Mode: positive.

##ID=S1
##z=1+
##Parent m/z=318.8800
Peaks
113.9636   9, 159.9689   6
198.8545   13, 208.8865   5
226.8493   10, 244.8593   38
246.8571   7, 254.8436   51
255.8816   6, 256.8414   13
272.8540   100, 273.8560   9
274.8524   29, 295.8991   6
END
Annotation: Reads as inorganic or metal-containing ion. RT = 7.8 min

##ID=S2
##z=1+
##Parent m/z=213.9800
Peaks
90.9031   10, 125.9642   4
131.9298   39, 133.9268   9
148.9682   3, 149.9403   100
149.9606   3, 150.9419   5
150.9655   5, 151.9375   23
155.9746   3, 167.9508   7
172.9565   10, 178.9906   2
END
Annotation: Reads as inorganic or metal-containing ion. RT = 7.8 min

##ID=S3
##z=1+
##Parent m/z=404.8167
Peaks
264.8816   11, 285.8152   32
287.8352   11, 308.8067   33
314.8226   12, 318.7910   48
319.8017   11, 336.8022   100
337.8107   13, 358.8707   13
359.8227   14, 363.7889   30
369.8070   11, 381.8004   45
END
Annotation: Reads as inorganic or metal-containing ion. RT = 7.8 min

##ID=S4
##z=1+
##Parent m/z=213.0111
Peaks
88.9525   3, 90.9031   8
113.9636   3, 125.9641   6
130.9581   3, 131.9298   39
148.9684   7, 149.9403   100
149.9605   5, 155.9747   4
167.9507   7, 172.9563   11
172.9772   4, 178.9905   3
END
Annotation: Reads as inorganic or metal-containing ion. RT = 7.8 min

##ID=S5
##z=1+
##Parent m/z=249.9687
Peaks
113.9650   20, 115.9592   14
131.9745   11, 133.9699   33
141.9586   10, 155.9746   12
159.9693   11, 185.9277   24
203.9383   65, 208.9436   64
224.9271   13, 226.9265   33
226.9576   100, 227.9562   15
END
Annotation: Reads as inorganic or metal-containing ion. RT = 7.8 min

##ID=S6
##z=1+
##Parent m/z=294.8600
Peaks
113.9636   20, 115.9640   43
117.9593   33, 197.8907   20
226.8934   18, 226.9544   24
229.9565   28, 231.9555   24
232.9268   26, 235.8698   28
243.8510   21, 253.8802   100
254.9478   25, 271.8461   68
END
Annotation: Reads as inorganic or metal-containing ion. RT = 7.8 min

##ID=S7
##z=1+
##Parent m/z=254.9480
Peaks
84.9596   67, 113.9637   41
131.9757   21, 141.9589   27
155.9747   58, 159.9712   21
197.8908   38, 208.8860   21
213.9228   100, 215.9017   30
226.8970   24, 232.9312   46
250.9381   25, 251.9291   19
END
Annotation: Reads as inorganic or metal-containing ion. RT = 7.8 min

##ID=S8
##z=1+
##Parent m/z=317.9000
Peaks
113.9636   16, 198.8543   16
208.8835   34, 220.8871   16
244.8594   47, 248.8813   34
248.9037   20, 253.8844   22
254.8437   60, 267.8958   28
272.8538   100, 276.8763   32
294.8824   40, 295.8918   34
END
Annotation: Reads as inorganic or metal-containing ion. RT = 7.8 min

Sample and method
Source: Homo sapiens
Mass spectrometer: Q Exactive
Preparation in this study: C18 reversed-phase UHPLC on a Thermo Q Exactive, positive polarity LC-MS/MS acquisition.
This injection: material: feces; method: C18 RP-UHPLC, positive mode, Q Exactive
Title: ONR HumanStudy
